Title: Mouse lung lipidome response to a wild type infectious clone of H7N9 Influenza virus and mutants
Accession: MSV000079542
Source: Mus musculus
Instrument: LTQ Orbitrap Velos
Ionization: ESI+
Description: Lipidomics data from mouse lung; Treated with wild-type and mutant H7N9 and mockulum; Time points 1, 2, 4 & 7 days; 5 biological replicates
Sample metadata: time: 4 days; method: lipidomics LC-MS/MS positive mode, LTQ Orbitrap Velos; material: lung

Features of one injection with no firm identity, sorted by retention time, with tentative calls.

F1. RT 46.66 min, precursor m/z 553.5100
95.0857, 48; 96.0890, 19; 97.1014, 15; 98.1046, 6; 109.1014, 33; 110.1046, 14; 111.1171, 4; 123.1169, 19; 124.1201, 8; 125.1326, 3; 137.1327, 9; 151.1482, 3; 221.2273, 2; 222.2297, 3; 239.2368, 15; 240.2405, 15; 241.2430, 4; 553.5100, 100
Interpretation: Fragments with one fitting formula: 151.1482 C11H19+, 137.1327 C10H17+, 125.1326 C9H17+, 123.1169 C9H15+, 111.1171 C8H15+, 109.1014 C8H13+, 97.1014 C7H13+, 95.0857 C7H11+.

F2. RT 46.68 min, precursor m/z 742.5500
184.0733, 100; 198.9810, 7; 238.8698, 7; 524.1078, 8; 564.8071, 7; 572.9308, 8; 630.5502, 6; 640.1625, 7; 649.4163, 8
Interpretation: Candidate ion formulas, none certain: C38H82NO8P2+, score 0.18.

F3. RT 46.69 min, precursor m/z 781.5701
125.0000, 3; 184.0733, 100 (C5H15NO4P+); 185.0770, 12; 186.0791, 1; 313.2757, 2; 341.3033, 1; 469.1675, 2
Interpretation: Probably PS 34:0, C40H78NO10P, as [M+NH4]+. This scan alone may not settle the call. (p = 0.71)

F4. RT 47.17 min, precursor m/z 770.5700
91.0545, 18 (C7H7+); 93.0702, 9 (C7H9+); 95.0858, 37 (C7H11+); 97.1013, 10 (C7H13+); 105.0703, 15 (C8H9+); 109.1014, 24 (C8H13+); 119.0856, 17 (C9H11+); 123.1168, 10 (C9H15+); 133.1013, 14 (C10H13+); 155.0108, 11 (C3H8O5P+); 183.0419, 34 (C5H12O5P+); 184.0735, 62 (C5H15NO4P+); 203.1798, 13 (C15H23+); 239.2371, 12 (C16H31O+); 313.2742, 100 (C19H37O3+); 314.2783, 10; 553.5104, 38; 599.5006, 18
Interpretation: Best ion formula, uncertain: C43H81NO8P+. (p = 0.83)

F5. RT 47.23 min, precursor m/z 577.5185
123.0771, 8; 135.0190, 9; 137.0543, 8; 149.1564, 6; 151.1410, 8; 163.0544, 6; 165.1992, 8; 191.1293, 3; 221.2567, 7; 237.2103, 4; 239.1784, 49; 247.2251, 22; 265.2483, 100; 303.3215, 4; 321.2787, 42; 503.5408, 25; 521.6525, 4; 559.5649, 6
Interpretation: Best ion formula, uncertain: C37H69O4+.

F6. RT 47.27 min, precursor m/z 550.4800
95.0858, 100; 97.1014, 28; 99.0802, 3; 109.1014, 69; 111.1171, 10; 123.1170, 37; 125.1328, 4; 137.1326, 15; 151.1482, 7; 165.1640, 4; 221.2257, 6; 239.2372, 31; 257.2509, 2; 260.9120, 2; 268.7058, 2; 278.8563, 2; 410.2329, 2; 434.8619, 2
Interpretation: Candidate ion formulas, none certain: C34H64NO4+, score 0.36. Fragments with one fitting formula: 151.1482 C11H19+, 137.1326 C10H17+, 123.1170 C9H15+, 111.1171 C8H15+, 109.1014 C8H13+, 97.1014 C7H13+, 95.0858 C7H11+.

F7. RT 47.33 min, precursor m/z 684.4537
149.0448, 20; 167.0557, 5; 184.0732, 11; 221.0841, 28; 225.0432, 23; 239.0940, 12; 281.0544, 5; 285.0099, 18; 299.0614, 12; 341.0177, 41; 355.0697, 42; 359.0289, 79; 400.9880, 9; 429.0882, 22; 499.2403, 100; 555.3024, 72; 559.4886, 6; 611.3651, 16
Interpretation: Likely siloxane background ion. (p = 0.95)

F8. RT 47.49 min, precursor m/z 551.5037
95.0857, 100 (C7H11+); 96.0891, 15; 97.1014, 32 (C7H13+); 98.1048, 4; 109.1014, 68 (C8H13+); 110.1046, 12; 111.1170, 10 (C8H15+); 123.1170, 41 (C9H15+); 124.1204, 7; 125.1326, 7 (C9H17+); 137.1327, 20 (C10H17+); 151.1481, 7 (C11H19+); 165.1636, 5 (C12H21+); 221.2261, 9 (C16H29+); 222.2292, 3; 239.2371, 43 (C16H31O+); 240.2404, 16; 551.5029, 81 (C35H67O4+ precursor)
Interpretation: Composition C35H67O4+; not identified further. (p = 1.00)

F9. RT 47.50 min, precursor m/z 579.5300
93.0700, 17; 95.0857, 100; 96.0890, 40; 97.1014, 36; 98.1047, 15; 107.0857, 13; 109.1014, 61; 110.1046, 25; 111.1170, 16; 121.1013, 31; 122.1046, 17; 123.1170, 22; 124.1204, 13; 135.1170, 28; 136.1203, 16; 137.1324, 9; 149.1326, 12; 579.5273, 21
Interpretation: Fragments with one fitting formula: 149.1326 C11H17+, 137.1324 C10H17+, 135.1170 C10H15+, 123.1170 C9H15+, 121.1013 C9H13+, 111.1170 C8H15+, 109.1014 C8H13+, 107.0857 C8H11+, 97.1014 C7H13+, 95.0857 C7H11+, 93.0700 C7H9+.

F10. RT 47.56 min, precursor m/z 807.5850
116.9680, 14; 125.0004, 4; 150.1092, 2; 184.0732, 100 (C5H15NO4P+); 185.0769, 24; 186.0777, 12; 195.0359, 24; 196.0397, 6; 276.1814, 2; 450.4055, 2; 499.2185, 5; 548.6645, 3; 577.5128, 3; 578.4905, 4; 626.7885, 2; 644.3997, 2; 676.3385, 3; 723.9916, 2
Interpretation: Probably PC 34:2;O2, C42H80NO10P, as [M+NH4]+. (p = 0.77)

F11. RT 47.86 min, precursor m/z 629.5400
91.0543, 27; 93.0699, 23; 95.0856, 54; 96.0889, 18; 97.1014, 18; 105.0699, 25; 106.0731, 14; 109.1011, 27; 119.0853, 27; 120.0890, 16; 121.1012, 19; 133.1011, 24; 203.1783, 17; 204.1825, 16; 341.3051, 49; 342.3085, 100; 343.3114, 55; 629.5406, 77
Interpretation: Fragments with one fitting formula: 133.1011 C10H13+, 121.1012 C9H13+, 119.0853 C9H11+, 109.1011 C8H13+, 105.0699 C8H9+, 97.1014 C7H13+, 95.0856 C7H11+, 93.0699 C7H9+, 91.0543 C7H7+. Often a marker: 91.0543 (benzyl or tropylium); isomers are possible.

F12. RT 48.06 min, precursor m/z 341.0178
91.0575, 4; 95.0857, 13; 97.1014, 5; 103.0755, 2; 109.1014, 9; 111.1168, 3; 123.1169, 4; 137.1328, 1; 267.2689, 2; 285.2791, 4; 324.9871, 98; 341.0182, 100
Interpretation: Candidate ion formulas, none certain: C10H15O9P2+, score 0.42. Fragments with one fitting formula: 109.1014 C8H13+, 97.1014 C7H13+, 95.0857 C7H11+.

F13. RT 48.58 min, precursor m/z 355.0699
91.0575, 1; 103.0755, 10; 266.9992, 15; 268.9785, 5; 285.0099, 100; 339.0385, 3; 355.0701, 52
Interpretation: Likely siloxane background ion. (p = 0.95)

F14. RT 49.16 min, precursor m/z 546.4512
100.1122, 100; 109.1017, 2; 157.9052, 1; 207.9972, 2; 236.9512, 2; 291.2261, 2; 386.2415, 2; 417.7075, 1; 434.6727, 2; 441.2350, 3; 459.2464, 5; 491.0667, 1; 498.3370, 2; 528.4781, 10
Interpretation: Candidate ion formulas, none certain: C34H60NO4+, score 0.23. Fragments with one fitting formula: 100.1122 C6H14N+.

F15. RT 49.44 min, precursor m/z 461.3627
124.9251, 2; 132.8555, 2; 149.0234, 100 (C8H5O3+); 206.2171, 2; 232.0363, 2; 246.2150, 2; 288.9775, 2; 341.3102, 3; 343.7853, 2; 381.3546, 2
Interpretation: Best ion formula, uncertain: C29H49O4+. (p = 0.61).
Chance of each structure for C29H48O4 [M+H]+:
1-O-decyl 2-O-undecyl benzene-1,2-dicarboxylate, CCCCCCCCCCCOC(=O)c1ccccc1C(=O)OCCCCCCCCCC 0.16
1-O-decyl 2-O-(9-methyldecyl) benzene-1,2-dicarboxylate, CCCCCCCCCCOC(=O)c1ccccc1C(=O)OCCCCCCCCC(C)C 0.05
CCCCCCCCCCCCCCOC(=O)c1ccccc1C(=O)OC(C)CCC(C)C 0.04
2-O-(8-methylnonyl) 1-O-undecyl benzene-1,2-dicarboxylate, CCCCCCCCCCCOC(=O)c1ccccc1C(=O)OCCCCCCCC(C)C 0.03
not listed 0.72

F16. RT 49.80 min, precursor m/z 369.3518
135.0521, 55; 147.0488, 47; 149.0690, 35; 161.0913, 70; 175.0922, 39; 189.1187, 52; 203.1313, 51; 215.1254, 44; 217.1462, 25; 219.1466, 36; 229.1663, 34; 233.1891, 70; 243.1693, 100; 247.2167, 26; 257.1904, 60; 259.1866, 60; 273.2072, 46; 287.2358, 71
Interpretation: Composition C27H45+; not identified further. This scan alone may not settle the call. Some main peaks are unassigned, so the spectrum may be mixed.

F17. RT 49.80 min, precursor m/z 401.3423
95.0858, 30 (C7H11+); 109.1013, 23 (C8H13+); 121.1013, 19 (C9H13+); 133.1013, 58 (C10H13+); 135.1170, 19 (C10H15+); 145.1013, 29 (C11H13+); 147.1170, 39 (C11H15+); 149.1326, 19 (C11H17+); 151.1119, 18 (C10H15O+); 159.1170, 56 (C12H15+); 161.1326, 26 (C12H17+); 173.1325, 22 (C13H17+); 187.1485, 18 (C14H19+); 213.1639, 32 (C16H21+); 215.1797, 25 (C16H23+); 255.2109, 28 (C19H27+); 367.3365, 100; 385.3471, 22
Interpretation: Composition C27H45O2+; not identified further. Class: Steroids and steroid derivatives. (p = 1.00)

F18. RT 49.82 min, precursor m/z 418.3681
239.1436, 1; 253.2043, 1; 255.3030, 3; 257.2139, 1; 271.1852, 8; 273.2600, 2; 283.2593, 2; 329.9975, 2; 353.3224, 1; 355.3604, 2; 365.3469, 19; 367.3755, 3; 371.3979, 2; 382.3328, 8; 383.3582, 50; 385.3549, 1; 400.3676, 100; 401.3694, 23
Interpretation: Composition C27H48NO2+; not identified further. This scan alone may not settle the call. Some main peaks are unassigned, so the spectrum may be mixed.

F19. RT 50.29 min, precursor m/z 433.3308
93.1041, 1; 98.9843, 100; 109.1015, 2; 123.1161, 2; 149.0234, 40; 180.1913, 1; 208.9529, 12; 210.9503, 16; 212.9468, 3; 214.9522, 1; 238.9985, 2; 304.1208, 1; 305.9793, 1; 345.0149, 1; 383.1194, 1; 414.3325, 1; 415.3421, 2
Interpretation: Best ion formula, uncertain: C27H45O4+. Some main peaks are unassigned, so the spectrum may be mixed.

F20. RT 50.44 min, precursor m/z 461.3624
99.1165, 3; 101.0102, 2; 118.0800, 2; 121.9684, 2; 144.0858, 2; 146.8946, 2; 149.0234, 100 (C8H5O3+); 174.8519, 2; 174.9049, 2; 185.9158, 2; 196.9455, 2; 217.0440, 2; 259.0171, 2; 317.2586, 2; 348.8748, 2; 387.1715, 3
Interpretation: Best ion formula, uncertain: C29H49O4+. (p = 0.67).
Chance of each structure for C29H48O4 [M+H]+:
1-O-decyl 2-O-undecyl benzene-1,2-dicarboxylate, CCCCCCCCCCCOC(=O)c1ccccc1C(=O)OCCCCCCCCCC 0.10
1-O-decyl 2-O-(9-methyldecyl) benzene-1,2-dicarboxylate, CCCCCCCCCCOC(=O)c1ccccc1C(=O)OCCCCCCCCC(C)C 0.03
2-O-hexan-3-yl 1-O-pentadecyl benzene-1,2-dicarboxylate, CCCCCCCCCCCCCCCOC(=O)c1ccccc1C(=O)OC(CC)CCC 0.03
not listed 0.84

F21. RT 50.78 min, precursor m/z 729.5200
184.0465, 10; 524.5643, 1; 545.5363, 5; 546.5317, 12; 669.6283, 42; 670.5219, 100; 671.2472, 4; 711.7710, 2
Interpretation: Best ion formula, uncertain: C38H76NNaO8P+. The selected precursor is its M+1 isotope peak.

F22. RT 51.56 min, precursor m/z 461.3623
123.0032, 2; 133.1616, 2; 149.0233, 100 (C8H5O3+); 187.1613, 2; 189.1788, 2; 254.1890, 3; 272.7848, 2
Interpretation: Best ion formula, uncertain: C29H49O4+. (p = 0.76).
Chance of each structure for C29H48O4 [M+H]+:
1-O-decyl 2-O-undecyl benzene-1,2-dicarboxylate, CCCCCCCCCCCOC(=O)c1ccccc1C(=O)OCCCCCCCCCC 0.21
1-O-decyl 2-O-(9-methyldecyl) benzene-1,2-dicarboxylate, CCCCCCCCCCOC(=O)c1ccccc1C(=O)OCCCCCCCCC(C)C 0.07
CCCCCCCCCCCCCCOC(=O)c1ccccc1C(=O)OC(C)CCC(C)C 0.05
2-O-(8-methylnonyl) 1-O-undecyl benzene-1,2-dicarboxylate, CCCCCCCCCCCOC(=O)c1ccccc1C(=O)OCCCCCCCC(C)C 0.04
1-O-butyl 2-O-heptadecyl benzene-1,2-dicarboxylate, CCCCCCCCCCCCCCCCCOC(=O)c1ccccc1C(=O)OCCCC 0.03
not listed 0.60

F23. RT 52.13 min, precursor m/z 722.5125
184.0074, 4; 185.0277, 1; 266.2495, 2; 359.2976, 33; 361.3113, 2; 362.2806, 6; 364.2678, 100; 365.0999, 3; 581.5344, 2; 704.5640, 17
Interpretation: Composition C41H73NO7P+; not identified further. This scan alone may not settle the call.

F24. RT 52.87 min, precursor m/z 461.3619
106.1147, 2; 109.1016, 3; 113.9125, 2; 149.0234, 100 (C8H5O3+); 183.1846, 2; 268.2945, 2; 294.2980, 3; 315.1126, 2; 327.3750, 2; 371.4005, 2; 428.1780, 2; 430.3192, 2; 432.0087, 2
Interpretation: Best ion formula, uncertain: C29H49O4+. Class: Benzene and substituted derivatives. (p = 0.76).
Chance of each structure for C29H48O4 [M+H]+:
1-O-decyl 2-O-undecyl benzene-1,2-dicarboxylate, CCCCCCCCCCCOC(=O)c1ccccc1C(=O)OCCCCCCCCCC 0.13
1-O-decyl 2-O-(9-methyldecyl) benzene-1,2-dicarboxylate, CCCCCCCCCCOC(=O)c1ccccc1C(=O)OCCCCCCCCC(C)C 0.06
1-O-hexadecyl 2-O-(3-methylbutyl) benzene-1,2-dicarboxylate, CCCCCCCCCCCCCCCCOC(=O)c1ccccc1C(=O)OCCC(C)C 0.04
2-O-hexan-3-yl 1-O-pentadecyl benzene-1,2-dicarboxylate, CCCCCCCCCCCCCCCOC(=O)c1ccccc1C(=O)OC(CC)CCC 0.04
2-O-(8-methylnonyl) 1-O-undecyl benzene-1,2-dicarboxylate, CCCCCCCCCCCOC(=O)c1ccccc1C(=O)OCCCCCCCC(C)C 0.04
not listed 0.69

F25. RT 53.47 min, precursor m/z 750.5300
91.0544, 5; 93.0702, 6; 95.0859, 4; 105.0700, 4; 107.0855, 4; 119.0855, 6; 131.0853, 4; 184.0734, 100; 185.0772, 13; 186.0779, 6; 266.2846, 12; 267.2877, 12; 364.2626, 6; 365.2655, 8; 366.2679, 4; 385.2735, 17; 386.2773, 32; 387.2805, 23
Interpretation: Fragments with one fitting formula: 119.0855 C9H11+, 93.0702 C7H9+, 91.0544 C7H7+.
